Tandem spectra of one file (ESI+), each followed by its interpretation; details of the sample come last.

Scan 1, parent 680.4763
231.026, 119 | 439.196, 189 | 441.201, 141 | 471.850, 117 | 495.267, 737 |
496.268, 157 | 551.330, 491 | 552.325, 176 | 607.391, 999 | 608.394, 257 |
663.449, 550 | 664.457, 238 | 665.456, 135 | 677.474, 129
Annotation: Ion formula probably C42H67NO4P+. Confidence 0.54. tR 639 s.
Assigned peaks: m/z 664.457 C41H63NO4P+ (CH4 lost) | m/z 663.449 C42H64O4P+ (NH3 lost) | m/z 607.391 C38H56O4P+ (C4H11N lost) | m/z 552.325 C33H47NO4P+ | m/z 551.330 C34H48O4P+ | m/z 495.267 C30H40O4P+

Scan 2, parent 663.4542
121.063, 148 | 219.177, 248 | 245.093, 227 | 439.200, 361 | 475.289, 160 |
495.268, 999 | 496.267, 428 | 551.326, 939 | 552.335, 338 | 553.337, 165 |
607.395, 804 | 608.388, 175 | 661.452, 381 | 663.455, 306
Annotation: [M+H]+ of C42H63O4P, probably Tris(2,4-di-tert-butylphenyl)phosphate, CC(C)(C)c1ccc(OP(=O)(Oc2ccc(C(C)(C)C)cc2C(C)(C)C)Oc2ccc(C(C)(C)C)cc2C(C)(C)C)c(C(C)(C)C)c1. Likely class: Organic phosphoric acids and derivatives. Confidence 0.79. tR 680 s.
Possible structures for C42H63O4P [M+H]+ (probability): Tris(2,4-di-tert-butylphenyl)phosphate, CC(C)(C)c1ccc(OP(=O)(Oc2ccc(C(C)(C)C)cc2C(C)(C)C)Oc2ccc(C(C)(C)C)cc2C(C)(C)C)c(C(C)(C)C)c1, p=0.79 | tris(2,6-ditert-butylphenyl) phosphate, CC(C)(C)c1cccc(C(C)(C)C)c1OP(=O)(Oc1c(C(C)(C)C)cccc1C(C)(C)C)Oc1c(C(C)(C)C)cccc1C(C)(C)C, p=0.04 | tris(2,5-ditert-butylphenyl) phosphate, CC(C)(C)c1ccc(C(C)(C)C)c(OP(=O)(Oc2cc(C(C)(C)C)ccc2C(C)(C)C)Oc2cc(C(C)(C)C)ccc2C(C)(C)C)c1, p=0.04 | CC(C)(C)c1cc(OP(=O)(Oc2ccc(C(C)(C)C)cc2C(C)(C)C)Oc2ccc(C(C)(C)C)cc2C(C)(C)C)cc(C(C)(C)C)c1, p=0.03 | none of these, p=0.10
Assigned peaks: m/z 607.395 C38H56O4P+ (C4H8 lost) | m/z 551.326 C34H48O4P+ | m/z 495.268 C30H40O4P+ | m/z 439.200 C26H32O4P+ | m/z 245.093 C11H18O4P+

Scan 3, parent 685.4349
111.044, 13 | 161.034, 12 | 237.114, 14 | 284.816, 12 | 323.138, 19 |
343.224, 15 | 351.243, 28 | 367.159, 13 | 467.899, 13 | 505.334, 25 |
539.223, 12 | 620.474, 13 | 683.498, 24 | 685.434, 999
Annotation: The ion is C42H63NaO4P+. This ion alone may not settle the call. tR 645 s.

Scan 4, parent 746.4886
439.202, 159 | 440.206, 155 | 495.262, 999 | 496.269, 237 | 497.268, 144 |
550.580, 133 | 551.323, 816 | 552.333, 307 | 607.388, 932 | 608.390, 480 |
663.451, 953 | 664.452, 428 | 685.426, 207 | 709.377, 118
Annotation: Ranked ion formulas (unconfirmed): C42H68NO10+ (84% of fragment height). tR 628 s.

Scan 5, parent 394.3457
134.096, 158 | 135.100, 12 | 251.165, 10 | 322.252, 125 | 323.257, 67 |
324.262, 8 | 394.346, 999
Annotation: [M+H]+ of C28H43N, probably DODPA, CC(C)(C)CC(C)(C)c1ccc(Nc2ccc(C(C)(C)CC(C)(C)C)cc2)cc1. Likely class: Benzene and substituted derivatives. Confidence 0.71. tR 607 s.
Possible structures for C28H43N [M+H]+ (probability): DODPA, CC(C)(C)CC(C)(C)c1ccc(Nc2ccc(C(C)(C)CC(C)(C)C)cc2)cc1, p=0.71 | CCCCCC(C)(C)c1ccc(Nc2ccc(C(C)(C)CCCCC)cc2)cc1, p=0.12 | CCC(C)(C)C(C)(C)c1ccc(Nc2ccc(C(C)(C)C(C)(C)CC)cc2)cc1, p=0.04 | none of these, p=0.13
Assigned peaks: m/z 394.346 C28H44N+ precursor | m/z 322.252 C23H32N+ (piece *C(C)(C)c1ccc(Nc2ccc(C(C)(C)CC(C)(C)C)cc2)cc1) | m/z 134.096 C9H12N+

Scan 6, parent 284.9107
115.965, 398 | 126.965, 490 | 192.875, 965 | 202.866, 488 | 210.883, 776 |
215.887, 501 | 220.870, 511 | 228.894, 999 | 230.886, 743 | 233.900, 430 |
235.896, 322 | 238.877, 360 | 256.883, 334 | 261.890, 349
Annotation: Likely inorganic or metal-containing ion. This scan alone may not settle the call. Confidence 0.72. tR 642 s.

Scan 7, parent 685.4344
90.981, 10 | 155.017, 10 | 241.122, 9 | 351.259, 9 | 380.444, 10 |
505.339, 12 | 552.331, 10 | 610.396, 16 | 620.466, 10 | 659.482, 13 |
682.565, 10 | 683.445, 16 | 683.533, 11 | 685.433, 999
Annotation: The ion is C42H63NaO4P+. This ion alone may not settle the call. tR 644 s.

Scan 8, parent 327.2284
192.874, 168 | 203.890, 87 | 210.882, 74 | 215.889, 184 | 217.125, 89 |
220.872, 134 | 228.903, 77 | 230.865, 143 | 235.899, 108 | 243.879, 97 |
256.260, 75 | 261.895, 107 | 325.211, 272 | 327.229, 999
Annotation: Ion formula probably C20H32NaO2+. This ion alone may not settle the call. tR 626 s.

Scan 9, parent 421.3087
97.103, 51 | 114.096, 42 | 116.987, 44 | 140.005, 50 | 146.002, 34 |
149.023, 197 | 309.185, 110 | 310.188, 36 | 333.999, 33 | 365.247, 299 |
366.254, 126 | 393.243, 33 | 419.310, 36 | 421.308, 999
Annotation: Neutral losses: C4H8 to 365.247. Low-mass fragments fit 97.103 C7H13+. tR 599 s.

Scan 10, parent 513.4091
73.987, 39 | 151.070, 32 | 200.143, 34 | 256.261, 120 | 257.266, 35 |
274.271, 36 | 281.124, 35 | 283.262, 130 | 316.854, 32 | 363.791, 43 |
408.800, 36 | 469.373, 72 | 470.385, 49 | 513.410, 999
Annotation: Unassigned. tR 617 s.

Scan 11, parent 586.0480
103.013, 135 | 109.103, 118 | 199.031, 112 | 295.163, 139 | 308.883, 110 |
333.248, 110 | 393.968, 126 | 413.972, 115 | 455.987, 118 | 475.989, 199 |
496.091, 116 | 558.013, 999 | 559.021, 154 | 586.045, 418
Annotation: Neutral losses: C2H4 to 558.013. Low-mass fragments fit 109.103 C8H13+. Ranked ion formulas (unconfirmed): C15H23N3NaO16P2+ (79% of fragment height). tR 628 s.

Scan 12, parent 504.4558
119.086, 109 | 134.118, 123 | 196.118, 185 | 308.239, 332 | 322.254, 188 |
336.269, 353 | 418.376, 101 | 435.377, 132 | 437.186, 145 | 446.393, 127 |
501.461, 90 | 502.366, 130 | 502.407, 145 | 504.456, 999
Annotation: Low-mass fragments fit 134.118 C6H16NO2+. tR 667 s.

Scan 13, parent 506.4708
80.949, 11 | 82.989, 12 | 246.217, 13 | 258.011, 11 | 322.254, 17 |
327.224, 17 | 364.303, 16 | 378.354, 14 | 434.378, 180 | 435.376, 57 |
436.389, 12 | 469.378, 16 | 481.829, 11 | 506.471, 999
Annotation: Ion formula probably C36H60N+. Likely class: Benzene and substituted derivatives. Confidence 0.70. tR 648 s.
Assigned peaks: m/z 506.471 C36H60N+ precursor | m/z 436.389 C31H50N+ (C5H10 lost) | m/z 434.378 C31H48N+ (C5H12 lost) | m/z 364.303 C26H38N+ | m/z 322.254 C23H32N+

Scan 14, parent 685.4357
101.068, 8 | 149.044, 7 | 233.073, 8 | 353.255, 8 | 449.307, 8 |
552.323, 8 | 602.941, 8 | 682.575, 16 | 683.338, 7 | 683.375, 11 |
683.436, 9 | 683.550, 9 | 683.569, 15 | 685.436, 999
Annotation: The ion is C42H63NaO4P+. This ion alone may not settle the call. tR 677 s.

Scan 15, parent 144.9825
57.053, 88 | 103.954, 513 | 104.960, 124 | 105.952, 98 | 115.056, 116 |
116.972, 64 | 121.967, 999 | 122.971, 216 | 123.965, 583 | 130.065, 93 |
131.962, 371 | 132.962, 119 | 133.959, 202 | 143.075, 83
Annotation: Likely inorganic or metal-containing ion. Confidence 0.80. tR 841 s.

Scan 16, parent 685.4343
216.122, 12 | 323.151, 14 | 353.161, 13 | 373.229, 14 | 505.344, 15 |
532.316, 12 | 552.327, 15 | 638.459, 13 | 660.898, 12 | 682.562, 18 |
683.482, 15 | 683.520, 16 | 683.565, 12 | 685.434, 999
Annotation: The ion is C42H63NaO4P+. This ion alone may not settle the call. tR 640 s.

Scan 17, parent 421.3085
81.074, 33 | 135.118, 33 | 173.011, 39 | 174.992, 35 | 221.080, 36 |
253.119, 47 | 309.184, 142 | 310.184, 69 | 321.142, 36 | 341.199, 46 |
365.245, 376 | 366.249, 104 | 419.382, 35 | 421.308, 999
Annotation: Neutral losses: C4H8 to 365.245. Low-mass fragments fit 135.118 C10H15+. tR 615 s.

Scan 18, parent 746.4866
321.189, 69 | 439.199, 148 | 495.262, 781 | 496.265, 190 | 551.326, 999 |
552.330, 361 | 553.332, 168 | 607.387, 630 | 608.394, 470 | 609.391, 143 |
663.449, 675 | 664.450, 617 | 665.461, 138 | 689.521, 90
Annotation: Ranked ion formulas (unconfirmed): C42H68NO10+ (94% of fragment height). tR 631 s.

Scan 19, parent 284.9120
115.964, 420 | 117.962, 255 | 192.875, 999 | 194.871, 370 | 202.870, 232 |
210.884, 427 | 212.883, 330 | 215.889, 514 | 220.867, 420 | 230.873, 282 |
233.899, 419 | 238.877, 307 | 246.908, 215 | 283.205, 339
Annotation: Likely inorganic or metal-containing ion. Confidence 0.80. tR 742 s.

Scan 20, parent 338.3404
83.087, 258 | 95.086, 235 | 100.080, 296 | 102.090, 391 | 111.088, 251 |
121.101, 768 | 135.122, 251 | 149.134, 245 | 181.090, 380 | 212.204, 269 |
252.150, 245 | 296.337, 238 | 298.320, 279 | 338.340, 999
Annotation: Low-mass fragments fit 83.087 C6H11+. Ranked ion formulas (unconfirmed): C22H44NO+ (52% of fragment height). tR 612 s.

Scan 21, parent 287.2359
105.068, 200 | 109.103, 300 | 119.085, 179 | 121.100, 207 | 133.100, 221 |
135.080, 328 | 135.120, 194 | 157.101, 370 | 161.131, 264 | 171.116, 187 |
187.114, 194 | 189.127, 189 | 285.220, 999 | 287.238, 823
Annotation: Ion formula probably C20H31O+. tR 604 s.

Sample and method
Mass spectrometer: maXis
Study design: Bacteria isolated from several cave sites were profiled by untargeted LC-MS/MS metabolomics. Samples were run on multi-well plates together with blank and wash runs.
Run type: blank
Title: Cave Bacteria Metabolic Profiling
Repository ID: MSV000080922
